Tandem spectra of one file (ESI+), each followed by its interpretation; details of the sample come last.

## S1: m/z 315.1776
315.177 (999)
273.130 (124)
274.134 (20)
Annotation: Best ion formula, uncertain: C14H28NaO6+. (p = 0.54). It comes off at 177 s.
Fragment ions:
315.177 C14H28NaO6+ (precursor)
273.130 C11H22NaO6+ loss of C3H6

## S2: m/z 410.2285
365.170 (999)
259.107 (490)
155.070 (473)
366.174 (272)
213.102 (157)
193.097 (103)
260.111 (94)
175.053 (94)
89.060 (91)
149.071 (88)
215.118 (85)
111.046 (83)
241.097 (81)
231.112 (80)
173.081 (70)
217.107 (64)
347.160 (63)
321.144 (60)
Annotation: Best ion formula, uncertain: C20H32N3O6+. (p = 0.53). It comes off at 177 s.
Fragment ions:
365.170 C18H25N2O6+ loss of C2H7N
347.160 C18H23N2O5+ loss of C2H9NO
321.144 C16H21N2O5+ loss of C4H11NO
231.112 C13H15N2O2+ loss of C7H17NO4
217.107 C10H17O5+ loss of C10H15N3O
215.118 C13H15N2O+ loss of C7H17NO5
213.102 C13H13N2O+ loss of C7H19NO5
193.097 C10H13N2O2+
173.081 C8H13O4+
149.071 C8H9N2O+
89.060 C4H9O2+

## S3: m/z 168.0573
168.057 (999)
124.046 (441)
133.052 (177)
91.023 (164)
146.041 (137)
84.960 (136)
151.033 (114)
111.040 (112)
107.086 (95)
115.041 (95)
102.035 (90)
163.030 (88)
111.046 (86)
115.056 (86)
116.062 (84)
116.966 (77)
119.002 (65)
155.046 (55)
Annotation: Best ion formula, uncertain: C9H11ClN+. May be an in-source fragment. Much of the strong signal is not assigned to this ion. It comes off at 178 s.

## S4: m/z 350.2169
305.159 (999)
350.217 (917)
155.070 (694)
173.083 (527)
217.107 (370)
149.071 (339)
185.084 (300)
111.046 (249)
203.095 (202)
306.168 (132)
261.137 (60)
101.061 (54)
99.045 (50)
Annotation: Mass differences fit C2H7N to 305.159. Ranked ion formulas (unconfirmed): C16H32NO7+ (score 0.78, explains 61%). Assuming C16H32NO7+: main product ions: 305.159 C14H25O7+, 217.107 C10H17O5+, 101.061 C5H9O2+. It comes off at 178 s.

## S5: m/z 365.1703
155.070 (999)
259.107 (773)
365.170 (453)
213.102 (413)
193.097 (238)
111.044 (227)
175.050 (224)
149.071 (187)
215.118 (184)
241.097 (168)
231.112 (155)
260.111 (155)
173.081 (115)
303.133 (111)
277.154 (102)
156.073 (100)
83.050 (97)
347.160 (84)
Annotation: C18H25N2O6+; most likely C18H24N2O6 as [M+H]+. No structure assigned. (p = 0.89). It comes off at 178 s.
Fragment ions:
365.170 C18H25N2O6+ (precursor)
347.160 C18H23N2O5+ loss of H2O
303.133 C16H19N2O4+ loss of C2H6O2
277.154 C15H21N2O3+ loss of C3H4O3
259.107 C14H15N2O3+ loss of C4H10O3
231.112 C13H15N2O2+ loss of C5H10O4
215.118 C13H15N2O+ loss of C5H10O5
213.102 C13H13N2O+ loss of C5H12O5
193.097 C10H13N2O2+ loss of C8H12O4
175.050 C9H7N2O2+ loss of C9H18O4
173.081 C8H13O4+ loss of C10H12N2O2
149.071 C8H9N2O+
111.044 C6H7O2+
83.050 C5H7O+

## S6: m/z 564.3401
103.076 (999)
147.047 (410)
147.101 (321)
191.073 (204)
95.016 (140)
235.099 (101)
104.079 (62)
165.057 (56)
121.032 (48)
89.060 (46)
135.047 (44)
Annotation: Best ion formula, uncertain: C24H54NO11S+. (p = 0.86). It comes off at 179 s.
Fragment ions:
147.101 C7H15O3+
147.047 C6H11O2S+
135.047 C5H11O2S+
121.032 C4H9O2S+
103.076 C5H11O2+
95.016 C2H7O2S+
89.060 C4H9O2+

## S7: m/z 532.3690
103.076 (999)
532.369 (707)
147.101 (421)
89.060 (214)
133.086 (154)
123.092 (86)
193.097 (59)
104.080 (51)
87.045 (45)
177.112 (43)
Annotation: Best ion formula, uncertain: C24H54NO11+. (p = 0.54). It comes off at 180 s.
Chance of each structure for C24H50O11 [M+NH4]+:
COCCOCCOCCOCCOCCOCCOCCOCCOCCOCCOC(C)C: 0.38
none of these: 0.62
Fragment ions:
532.369 C24H54NO11+ (precursor)
177.112 C8H17O4+
147.101 C7H15O3+
103.076 C5H11O2+
89.060 C4H9O2+
87.045 C4H7O2+

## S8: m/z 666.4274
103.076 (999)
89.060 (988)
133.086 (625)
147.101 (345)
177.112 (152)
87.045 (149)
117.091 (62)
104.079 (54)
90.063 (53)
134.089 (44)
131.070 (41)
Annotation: Likely COCCOCCOCCOCCOCCOCCOCCOCCOCCOCCOCCOCCOCCOCCO (C29H60O15, [M+NH4]+). Class: Organooxygen compounds. (p = 0.72). It comes off at 180 s.
Chance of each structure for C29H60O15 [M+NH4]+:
COCCOCCOCCOCCOCCOCCOCCOCCOCCOCCOCCOCCOCCOCCO: 0.72
none of these: 0.28
Fragment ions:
177.112 C8H17O4+
147.101 C7H15O3+ from *CCOCCOCCOC
131.070 C6H11O3+
117.091 C6H13O2+
103.076 C5H11O2+ from *CCOCCOC
89.060 C4H9O2+
87.045 C4H7O2+

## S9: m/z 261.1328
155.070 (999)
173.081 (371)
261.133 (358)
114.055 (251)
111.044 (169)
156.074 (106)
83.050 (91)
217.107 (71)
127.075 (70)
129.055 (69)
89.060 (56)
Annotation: Reads as magnesium adduct ion (MgC12H19N3O2+). (p = 0.65). It comes off at 180 s.

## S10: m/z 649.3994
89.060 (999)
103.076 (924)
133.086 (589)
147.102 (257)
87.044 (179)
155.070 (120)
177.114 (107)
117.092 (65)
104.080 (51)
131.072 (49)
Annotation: Tentatively COCCOCCOCCOCCOCCOCCOCCOCCOCCOCCOCCOCCOCCOCCO or a related isomer (C29H60O15, [M+H]+). (p = 0.52). It comes off at 181 s.
Chance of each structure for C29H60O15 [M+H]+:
COCCOCCOCCOCCOCCOCCOCCOCCOCCOCCOCCOCCOCCOCCO: 0.40
none of these: 0.60
Fragment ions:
147.102 C7H15O3+
103.076 C5H11O2+
89.060 C4H9O2+
87.044 C4H7O2+

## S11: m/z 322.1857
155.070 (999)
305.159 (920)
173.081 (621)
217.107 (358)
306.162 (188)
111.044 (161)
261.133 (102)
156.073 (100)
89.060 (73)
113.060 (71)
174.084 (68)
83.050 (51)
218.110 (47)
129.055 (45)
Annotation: Tentatively 1,4,7,10,13-pentaoxacyclononadecane-14,19-dione, O=C1CCCCC(=O)OCCOCCOCCOCCO1 (C14H24O7, [M+NH4]+). (p = 0.52). It comes off at 181 s.
Chance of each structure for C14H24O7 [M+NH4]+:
1,4,7,10,13-pentaoxacyclononadecane-14,19-dione, O=C1CCCCC(=O)OCCOCCOCCOCCO1: 0.52
none of these: 0.48
Fragment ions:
305.159 C14H25O7+ loss of NH3
261.133 C12H21O6+ loss of C2H7NO
217.107 C10H17O5+ loss of C4H11NO2
173.081 C8H13O4+ loss of C6H15NO3
129.055 C6H9O3+ loss of C8H19NO4
113.060 C6H9O2+
111.044 C6H7O2+
89.060 C4H9O2+
83.050 C5H7O+

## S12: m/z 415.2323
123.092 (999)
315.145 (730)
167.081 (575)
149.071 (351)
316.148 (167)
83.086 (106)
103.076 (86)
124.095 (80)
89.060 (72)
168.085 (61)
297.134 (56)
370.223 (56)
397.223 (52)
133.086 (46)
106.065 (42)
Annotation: Best ion formula, uncertain: C22H31N4O4+. (p = 0.78). It comes off at 182 s.
Fragment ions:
397.223 C22H29N4O3+ loss of H2O
315.145 C16H19N4O3+ loss of C6H12O
297.134 C16H17N4O2+ loss of C6H14O2
167.081 C8H11N2O2+
149.071 C8H9N2O+
123.092 C7H11N2+
106.065 C7H8N+
103.076 C5H11O2+
83.086 C6H11+

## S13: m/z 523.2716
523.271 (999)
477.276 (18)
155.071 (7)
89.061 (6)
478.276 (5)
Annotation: Ion formula C22H44NaO12+; adduct and structure open. Another ion of the same compound would help confirm this. It comes off at 182 s.

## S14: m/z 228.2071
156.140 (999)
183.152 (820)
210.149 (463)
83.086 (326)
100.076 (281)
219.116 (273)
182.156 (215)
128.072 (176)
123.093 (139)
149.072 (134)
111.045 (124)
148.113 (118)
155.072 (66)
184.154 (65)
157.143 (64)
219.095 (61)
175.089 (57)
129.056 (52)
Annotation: Best ion formula, uncertain: C12H26N3O+. A better scan would help confirm this. Much of the strong signal is not assigned to this ion. It comes off at 182 s.

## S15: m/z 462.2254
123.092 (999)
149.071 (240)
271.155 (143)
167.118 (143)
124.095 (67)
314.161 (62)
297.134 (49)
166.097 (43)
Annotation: Best ion formula, uncertain: C24H28N7O3+. Another ion of the same compound would help confirm this. (p = 0.51). It comes off at 183 s.
Fragment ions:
314.161 C16H20N5O2+ loss of C8H8N2O
271.155 C15H19N4O+ loss of C9H9N3O2
167.118 C9H15N2O+
166.097 C8H12N3O+
149.071 C8H9N2O+
123.092 C7H11N2+

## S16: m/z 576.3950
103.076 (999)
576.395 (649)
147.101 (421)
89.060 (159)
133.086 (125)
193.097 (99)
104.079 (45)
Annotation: C26H58NO12+; most likely C26H54O12 as [M+NH4]+. No structure assigned. (p = 0.76). It comes off at 184 s.
Chance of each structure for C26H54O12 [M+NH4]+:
COCCOCCOCCOCCOCCOCCOCCOCCOCCOCCOCCOC(C)C: 0.47
CCCOCCOCCOCCOCCOCCOCCOCCOCCOCCOCCOCCOC: 0.10
CCOCCOCCOCCOCCOCCOCCOCCOCCOCCOCCOCCOCC: 0.03
none of these: 0.40
Fragment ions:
576.395 C26H58NO12+ (precursor)
147.101 C7H15O3+
103.076 C5H11O2+
89.060 C4H9O2+

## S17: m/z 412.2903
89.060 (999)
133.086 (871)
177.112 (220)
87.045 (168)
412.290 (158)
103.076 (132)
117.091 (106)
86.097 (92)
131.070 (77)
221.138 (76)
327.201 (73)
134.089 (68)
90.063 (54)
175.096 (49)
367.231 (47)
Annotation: Best ion formula, uncertain: C19H42NO8+. (p = 0.76). It comes off at 184 s.
Fragment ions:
412.290 C19H42NO8+ (precursor)
367.231 C17H35O8+ loss of C2H7N
327.201 C14H31O8+ loss of C5H11N
221.138 C10H21O5+ loss of C9H21NO3
177.112 C8H17O4+
175.096 C8H15O4+
131.070 C6H11O3+
117.091 C6H13O2+
103.076 C5H11O2+
89.060 C4H9O2+
87.045 C4H7O2+

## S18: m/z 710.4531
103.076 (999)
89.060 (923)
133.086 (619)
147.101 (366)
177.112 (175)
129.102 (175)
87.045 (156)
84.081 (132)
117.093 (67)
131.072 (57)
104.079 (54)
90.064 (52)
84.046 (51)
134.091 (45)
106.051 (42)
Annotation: Tentatively COCCOCCOCCOCCOCCOCCOCCOCCOCCOCCOCCOCCOCCOCCOCCO (C31H64O16, [M+NH4]+). (p = 0.62). It comes off at 185 s.
Chance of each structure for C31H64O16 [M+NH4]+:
COCCOCCOCCOCCOCCOCCOCCOCCOCCOCCOCCOCCOCCOCCOCCO: 0.62
none of these: 0.38
Fragment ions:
177.112 C8H17O4+
147.101 C7H15O3+
103.076 C5H11O2+
89.060 C4H9O2+

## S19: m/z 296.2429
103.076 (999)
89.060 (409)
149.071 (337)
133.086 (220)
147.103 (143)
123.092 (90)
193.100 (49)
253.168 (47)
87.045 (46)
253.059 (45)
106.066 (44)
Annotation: Best ion formula, uncertain: C14H34NO5+. (p = 0.62). It comes off at 185 s.
Chance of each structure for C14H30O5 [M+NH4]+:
1-[2-[2-[2-(2-methoxyethoxy)ethoxy]ethoxy]ethoxy]pentane, CCCCCOCCOCCOCCOCCOC: 0.18
CCC(C)COCCOCCOCCOCCOC: 0.09
COCCOCCOCCOCCOCCC(C)C: 0.03
none of these: 0.70
Fragment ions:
103.076 C5H11O2+ loss of C9H23NO3
89.060 C4H9O2+

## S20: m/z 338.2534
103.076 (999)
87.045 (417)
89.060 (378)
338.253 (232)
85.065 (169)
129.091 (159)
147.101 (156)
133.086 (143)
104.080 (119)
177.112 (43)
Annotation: Best ion formula, uncertain: C16H36NO6+. (p = 0.57). It comes off at 185 s.
Chance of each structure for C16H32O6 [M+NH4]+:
C=CCOCCOCCOCCOCCOCCOC(C)C: 0.13
C=CCOCCOCCOCCOCCOCCOCCC (in silico): 0.09
none of these: 0.78
Fragment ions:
338.253 C16H36NO6+ (precursor)
177.112 C8H17O4+ loss of C8H19NO2
147.101 C7H15O3+ loss of C9H21NO3
129.091 C7H13O2+
103.076 C5H11O2+
89.060 C4H9O2+
87.045 C4H7O2+
85.065 C5H9O+

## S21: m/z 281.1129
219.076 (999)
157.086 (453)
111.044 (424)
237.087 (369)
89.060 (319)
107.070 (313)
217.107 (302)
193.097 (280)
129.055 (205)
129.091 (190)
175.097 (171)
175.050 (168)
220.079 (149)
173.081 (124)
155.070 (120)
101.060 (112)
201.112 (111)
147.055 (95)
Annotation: Ion formula C13H17N2O5+; adduct and structure open. (p = 0.94). It comes off at 186 s.
Chance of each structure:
Cc1ccc(NC(=O)OCCO)cc1NC(=O)OCCO as [M+H-H2O]+: 0.30
C=COC(=O)Nc1cc(NC(=O)OCCO)ccc1C as [M+H]+ (in silico): 0.04
none of these: 0.66
Fragment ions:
237.087 C11H13N2O4+ loss of C2H4O
219.076 C11H11N2O3+ loss of C2H6O2
193.097 C10H13N2O2+ loss of C3H4O3
175.050 C9H7N2O2+ loss of C4H10O3
173.081 C8H13O4+ loss of C5H4N2O
157.086 C8H13O3+ loss of C5H4N2O2
147.055 C8H7N2O+ loss of C5H10O4
129.091 C7H13O2+ loss of C6H4N2O3
129.055 C6H9O3+ loss of C7H8N2O2
111.044 C6H7O2+ loss of C7H10N2O3
107.070 C4H11O3+ loss of C9H6N2O2
101.060 C5H9O2+ loss of C8H8N2O3
89.060 C4H9O2+ loss of C9H8N2O3

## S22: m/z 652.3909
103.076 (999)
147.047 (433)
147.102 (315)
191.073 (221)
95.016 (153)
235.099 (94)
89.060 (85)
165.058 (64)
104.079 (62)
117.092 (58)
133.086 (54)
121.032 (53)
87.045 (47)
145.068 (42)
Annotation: Best ion formula, uncertain: C28H62NO13S+. (p = 0.53). It comes off at 187 s.
Fragment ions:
165.058 C6H13O3S+
147.102 C7H15O3+
147.047 C6H11O2S+
145.068 C7H13OS+
121.032 C4H9O2S+
117.092 C6H13O2+
103.076 C5H11O2+
95.016 C2H7O2S+
89.060 C4H9O2+
87.045 C4H7O2+

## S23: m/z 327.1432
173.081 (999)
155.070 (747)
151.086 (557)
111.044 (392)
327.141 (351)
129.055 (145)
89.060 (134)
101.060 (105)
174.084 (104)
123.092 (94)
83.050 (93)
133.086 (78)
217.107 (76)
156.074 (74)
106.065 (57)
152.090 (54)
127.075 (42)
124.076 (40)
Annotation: C14H24NaO7+; most likely C14H24O7 as [M+Na]+. No structure assigned. Another ion of the same compound would help confirm this. (p = 0.78). It comes off at 187 s.
Fragment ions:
327.141 C14H24NaO7+ (precursor)
217.107 C10H17O5+ loss of C4H7NaO2
173.081 C8H13O4+ loss of C6H11NaO3
129.055 C6H9O3+ loss of C8H15NaO4
127.075 C7H11O2+
111.044 C6H7O2+
101.060 C5H9O2+
89.060 C4H9O2+
83.050 C5H7O+

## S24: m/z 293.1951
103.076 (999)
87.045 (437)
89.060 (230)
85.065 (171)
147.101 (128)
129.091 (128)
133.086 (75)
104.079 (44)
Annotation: C14H29O6+; most likely C14H28O6 as [M+H]+. No structure assigned. (p = 0.84). It comes off at 187 s.
Chance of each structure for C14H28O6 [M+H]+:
C=CCOCCOCCOCCOCCOCCOC: 0.47
2,12-dimethyl-1,4,7,10,13,16-hexaoxacyclooctadecane, CC1COCCOCCOCC(C)OCCOCCO1: 0.03
none of these: 0.50
Fragment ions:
147.101 C7H15O3+ loss of C7H14O3
129.091 C7H13O2+ loss of C7H16O4
103.076 C5H11O2+ loss of C9H18O4
89.060 C4H9O2+
87.045 C4H7O2+
85.065 C5H9O+

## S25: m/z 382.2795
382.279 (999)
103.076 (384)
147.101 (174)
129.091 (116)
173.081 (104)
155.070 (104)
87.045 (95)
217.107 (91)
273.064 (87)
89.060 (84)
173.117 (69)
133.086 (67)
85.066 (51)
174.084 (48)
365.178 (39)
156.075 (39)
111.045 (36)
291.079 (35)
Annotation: Ranked ion formulas (unconfirmed): C18H40NO7+ (score 0.60, explains 52%). Assuming C18H40NO7+: fragments: 173.117 C9H17O3+, 173.081 C8H13O4+, 147.101 C7H15O3+, 129.091 C7H13O2+, 103.076 C5H11O2+, 89.060 C4H9O2+. It comes off at 187 s.

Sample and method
Organism or sample type: Homo sapiens
MS platform: Q Exactive
Study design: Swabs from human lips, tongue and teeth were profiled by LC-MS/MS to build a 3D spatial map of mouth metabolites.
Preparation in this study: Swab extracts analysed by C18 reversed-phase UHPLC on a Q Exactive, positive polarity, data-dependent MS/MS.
Method: C18 RP-UHPLC, Q Exactive, positive mode
Material: mouth swab
Project: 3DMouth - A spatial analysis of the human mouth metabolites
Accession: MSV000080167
